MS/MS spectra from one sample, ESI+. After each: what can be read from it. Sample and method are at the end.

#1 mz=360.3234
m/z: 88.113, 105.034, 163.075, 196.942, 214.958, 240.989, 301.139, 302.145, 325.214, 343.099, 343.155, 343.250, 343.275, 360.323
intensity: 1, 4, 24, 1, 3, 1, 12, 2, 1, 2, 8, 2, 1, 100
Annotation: Best ion formula, uncertain: C22H43NNaO+. Another ion of the same compound would help confirm this. RT = 4.0 min

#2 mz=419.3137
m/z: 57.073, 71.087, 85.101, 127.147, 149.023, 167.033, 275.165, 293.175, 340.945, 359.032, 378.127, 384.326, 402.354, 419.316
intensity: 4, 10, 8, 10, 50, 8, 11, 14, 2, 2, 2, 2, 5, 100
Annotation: Likely Diisononyl phthalate, CC(C)CCCCCCOC(=O)c1ccccc1C(=O)OCCCCCCC(C)C or a close isomer (C26H42O4, [M+H]+). RT = 4.3 min.
Ranked candidates for C26H42O4 [M+H]+: 0.74 Diisononyl phthalate, CC(C)CCCCCCOC(=O)c1ccccc1C(=O)OCCCCCCC(C)C; 0.08 Bis(3,5,5-trimethylhexyl) phthalate, CC(CCOC(=O)c1ccccc1C(=O)OCCC(C)CC(C)(C)C)CC(C)(C)C; 0.18 not listed

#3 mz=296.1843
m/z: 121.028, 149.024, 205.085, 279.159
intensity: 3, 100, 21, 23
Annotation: Likely Dibutyl phthalate, CCCCOC(=O)c1ccccc1C(=O)OCCCC or a close isomer (C16H22O4, [M+NH4]+). Likely class: Benzene and substituted derivatives. RT = 4.9 min.
Ranked candidates for C16H22O4 [M+NH4]+: 0.45 Dibutyl phthalate, CCCCOC(=O)c1ccccc1C(=O)OCCCC; 0.03 Diisobutyl phthalate, CC(C)COC(=O)c1ccccc1C(=O)OCC(C)C; 0.52 not listed

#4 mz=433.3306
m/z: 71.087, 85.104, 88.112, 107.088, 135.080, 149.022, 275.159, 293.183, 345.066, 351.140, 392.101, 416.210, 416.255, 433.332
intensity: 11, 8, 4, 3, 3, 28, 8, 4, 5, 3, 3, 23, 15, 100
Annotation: The ion is C27H45O4+. This scan alone may not settle the call. RT = 4.9 min

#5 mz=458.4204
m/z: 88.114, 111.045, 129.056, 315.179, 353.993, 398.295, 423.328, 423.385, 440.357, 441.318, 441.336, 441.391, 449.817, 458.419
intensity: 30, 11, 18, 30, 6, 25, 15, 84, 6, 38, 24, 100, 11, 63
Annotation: Best ion formula, uncertain: C27H56NO4+. This scan alone may not settle the call. RT = 5.0 min

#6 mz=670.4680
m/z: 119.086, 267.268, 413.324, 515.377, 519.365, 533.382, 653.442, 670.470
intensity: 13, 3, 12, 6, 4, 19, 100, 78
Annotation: C40H64NO7+; most likely C40H60O7 as [M+NH4]+. No structure assigned. RT = 5.5 min.
Ranked candidates for C40H60O7 [M+NH4]+: 0.30 CCCCCCCCCCCCCCCCCC(=O)OCC(O)C1OC(c2ccc(C)cc2)OC2COC(c3ccc(C)cc3)OC21; 0.03 CCCCCCCCCCCCCCCCCC(=O)OCC(O)C1OC(c2ccc(C)c(C)c2)OC2COC(c3ccccc3)OC21 (in silico); 0.03 CCCCCCCCCCCCCCCC(=O)OCC(O)C1OC(c2ccc(CC)cc2)OC2COC(c3ccc(CC)cc3)OC21 (in silico); 0.64 not listed

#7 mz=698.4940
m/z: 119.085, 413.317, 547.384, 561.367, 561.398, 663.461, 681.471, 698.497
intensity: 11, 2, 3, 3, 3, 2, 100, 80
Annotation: Best ion formula, uncertain: C42H68NO7+. RT = 6.1 min.
Ranked candidates for C42H64O7 [M+NH4]+: 0.14 CCCCCCCCCCCCCCCCCC(=O)OCC(O)C1OC(c2ccc(C)c(C)c2)OC2COC(c3ccc(C)c(C)c3)OC21; 0.86 not listed

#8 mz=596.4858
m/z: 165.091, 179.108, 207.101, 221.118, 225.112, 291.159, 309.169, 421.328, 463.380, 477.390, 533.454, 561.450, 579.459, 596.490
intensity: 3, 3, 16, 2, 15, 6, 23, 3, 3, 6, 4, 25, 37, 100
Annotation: Best ion formula, uncertain: C35H66NO6+. RT = 6.4 min

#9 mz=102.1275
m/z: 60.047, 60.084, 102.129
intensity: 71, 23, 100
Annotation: Best ion formula, uncertain: C6H16N+. RT = 6.8 min

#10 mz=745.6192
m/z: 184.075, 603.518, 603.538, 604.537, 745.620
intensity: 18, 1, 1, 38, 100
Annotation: The ion is C42H86N2O6P+. RT = 6.8 min

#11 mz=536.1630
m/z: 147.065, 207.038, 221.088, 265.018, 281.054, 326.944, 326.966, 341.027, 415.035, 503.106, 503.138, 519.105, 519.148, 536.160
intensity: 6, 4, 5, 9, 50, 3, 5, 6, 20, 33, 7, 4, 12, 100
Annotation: Likely siloxane background ion. RT = 6.9 min

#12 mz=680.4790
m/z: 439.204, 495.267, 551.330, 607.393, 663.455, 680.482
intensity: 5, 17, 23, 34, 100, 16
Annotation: Likely Tris(2,4-di-tert-butylphenyl)phosphate, CC(C)(C)c1ccc(OP(=O)(Oc2ccc(C(C)(C)C)cc2C(C)(C)C)Oc2ccc(C(C)(C)C)cc2C(C)(C)C)c(C(C)(C)C)c1 (C42H63O4P, [M+NH4]+). RT = 7.7 min.
Ranked candidates for C42H63O4P [M+NH4]+: 0.73 Tris(2,4-di-tert-butylphenyl)phosphate, CC(C)(C)c1ccc(OP(=O)(Oc2ccc(C(C)(C)C)cc2C(C)(C)C)Oc2ccc(C(C)(C)C)cc2C(C)(C)C)c(C(C)(C)C)c1; 0.04 tris(3,5-ditert-butylphenyl) phosphate, CC(C)(C)c1cc(OP(=O)(Oc2cc(C(C)(C)C)cc(C(C)(C)C)c2)Oc2cc(C(C)(C)C)cc(C(C)(C)C)c2)cc(C(C)(C)C)c1; 0.23 not listed

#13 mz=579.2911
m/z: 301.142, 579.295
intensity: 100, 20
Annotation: Best ion formula, uncertain: C32H44NaO8+. This scan alone may not settle the call. RT = 7.9 min

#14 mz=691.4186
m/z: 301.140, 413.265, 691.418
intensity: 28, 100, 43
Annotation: Best ion formula, uncertain: C40H60NaO8+. This scan alone may not settle the call. RT = 8.0 min

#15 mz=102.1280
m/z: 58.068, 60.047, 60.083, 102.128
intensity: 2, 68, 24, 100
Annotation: Best ion formula, uncertain: C6H16N+. RT = 8.0 min

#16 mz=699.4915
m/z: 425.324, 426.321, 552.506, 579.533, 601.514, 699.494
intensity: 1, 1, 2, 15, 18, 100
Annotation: Main product ions: 601.514 C37H70NaO4+, 579.533 C35H72NaO4+. Probably PA 34:0, C37H73O8P, as [M+Na]+. RT = 8.0 min

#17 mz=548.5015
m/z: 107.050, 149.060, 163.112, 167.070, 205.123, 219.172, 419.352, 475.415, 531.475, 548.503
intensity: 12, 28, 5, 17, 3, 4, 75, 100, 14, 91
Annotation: Fragment formulas: 475.415 C31H55O3+, 419.352 C27H47O3+. Likely Irganox 1076, CCCCCCCCCCCCCCCCCCOC(=O)CCc1cc(C(C)(C)C)c(O)c(C(C)(C)C)c1 or a close isomer (C35H62O3, [M+NH4]+). RT = 8.2 min.
Ranked candidates for C35H62O3 [M+NH4]+: 0.77 Irganox 1076, CCCCCCCCCCCCCCCCCCOC(=O)CCc1cc(C(C)(C)C)c(O)c(C(C)(C)C)c1; 0.03 octadecyl 3-(2,3-ditert-butyl-4-hydroxyphenyl)propanoate, CCCCCCCCCCCCCCCCCCOC(=O)CCc1ccc(O)c(C(C)(C)C)c1C(C)(C)C; 0.20 not listed

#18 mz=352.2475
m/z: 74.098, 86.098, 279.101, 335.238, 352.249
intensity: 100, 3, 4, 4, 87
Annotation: The ion is C20H34NO4+. This scan alone may not settle the call. RT = 8.3 min

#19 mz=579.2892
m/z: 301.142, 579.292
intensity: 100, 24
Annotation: Best ion formula, uncertain: C32H44NaO8+. This scan alone may not settle the call. RT = 8.3 min

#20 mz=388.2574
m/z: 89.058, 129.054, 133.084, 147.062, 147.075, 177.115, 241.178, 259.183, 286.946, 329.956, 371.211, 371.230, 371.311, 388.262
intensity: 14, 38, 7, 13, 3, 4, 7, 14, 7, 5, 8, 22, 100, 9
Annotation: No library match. No formula scored well. Mass differences fit NH3 to 371.230. Fragments with one fitting formula: 89.058 C4H9O2+. RT = 10.3 min

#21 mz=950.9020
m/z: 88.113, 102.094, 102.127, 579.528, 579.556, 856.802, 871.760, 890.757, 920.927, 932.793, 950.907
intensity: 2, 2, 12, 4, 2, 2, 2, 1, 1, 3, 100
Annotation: Best ion formula, uncertain: C60H120NO6+. This scan alone may not settle the call. RT = 10.9 min

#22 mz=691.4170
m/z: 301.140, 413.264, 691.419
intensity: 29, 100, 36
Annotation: Best ion formula, uncertain: C40H60NaO8+. This scan alone may not settle the call. RT = 11.1 min

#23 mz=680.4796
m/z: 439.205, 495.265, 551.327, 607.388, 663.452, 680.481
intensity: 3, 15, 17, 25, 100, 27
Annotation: Main product ions: 663.452 C42H64O4P+, 607.388 C38H56O4P+, 551.327 C34H48O4P+, 495.265 C30H40O4P+. Likely Tris(2,4-di-tert-butylphenyl)phosphate, CC(C)(C)c1ccc(OP(=O)(Oc2ccc(C(C)(C)C)cc2C(C)(C)C)Oc2ccc(C(C)(C)C)cc2C(C)(C)C)c(C(C)(C)C)c1 (C42H63O4P, [M+NH4]+). RT = 11.5 min.
Ranked candidates for C42H63O4P [M+NH4]+: 0.73 Tris(2,4-di-tert-butylphenyl)phosphate, CC(C)(C)c1ccc(OP(=O)(Oc2ccc(C(C)(C)C)cc2C(C)(C)C)Oc2ccc(C(C)(C)C)cc2C(C)(C)C)c(C(C)(C)C)c1; 0.04 tris(3,5-ditert-butylphenyl) phosphate, CC(C)(C)c1cc(OP(=O)(Oc2cc(C(C)(C)C)cc(C(C)(C)C)c2)Oc2cc(C(C)(C)C)cc(C(C)(C)C)c2)cc(C(C)(C)C)c1; 0.23 not listed

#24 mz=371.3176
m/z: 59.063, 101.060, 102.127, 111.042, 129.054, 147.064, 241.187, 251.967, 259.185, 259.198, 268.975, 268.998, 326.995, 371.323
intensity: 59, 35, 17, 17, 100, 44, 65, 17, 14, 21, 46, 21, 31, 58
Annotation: Best ion formula, uncertain: C22H43O4+. This spectrum alone may not be enough to confirm it. RT = 12.1 min

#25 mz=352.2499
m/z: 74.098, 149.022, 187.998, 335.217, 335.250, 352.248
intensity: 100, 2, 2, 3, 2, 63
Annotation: The ion is C20H34NO4+. This scan alone may not settle the call. RT = 12.2 min

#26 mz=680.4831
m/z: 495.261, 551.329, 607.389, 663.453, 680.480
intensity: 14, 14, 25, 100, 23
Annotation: Peaks explained: 663.453 C42H64O4P+, 607.389 C38H56O4P+. Likely Tris(2,4-di-tert-butylphenyl)phosphate, CC(C)(C)c1ccc(OP(=O)(Oc2ccc(C(C)(C)C)cc2C(C)(C)C)Oc2ccc(C(C)(C)C)cc2C(C)(C)C)c(C(C)(C)C)c1 or a close isomer (C42H63O4P, [M+NH4]+). RT = 12.2 min.
Ranked candidates for C42H63O4P [M+NH4]+: 0.36 Tris(2,4-di-tert-butylphenyl)phosphate, CC(C)(C)c1ccc(OP(=O)(Oc2ccc(C(C)(C)C)cc2C(C)(C)C)Oc2ccc(C(C)(C)C)cc2C(C)(C)C)c(C(C)(C)C)c1; 0.64 not listed

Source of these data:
Study design: Lipidomics of HuH-7_Lok liver cells with stable overexpression of NAFLD-associated genes (TM6SF2 wild type and E167K variant) or antisense knockdown, grown in delipidated serum medium and loaded with oleic acid. The design compares variant and wild-type overexpression with vector controls, and knockdown with scrambled controls.
Sample metadata: material: lipid standards; method: positive mode QTOF; run type: standard
Data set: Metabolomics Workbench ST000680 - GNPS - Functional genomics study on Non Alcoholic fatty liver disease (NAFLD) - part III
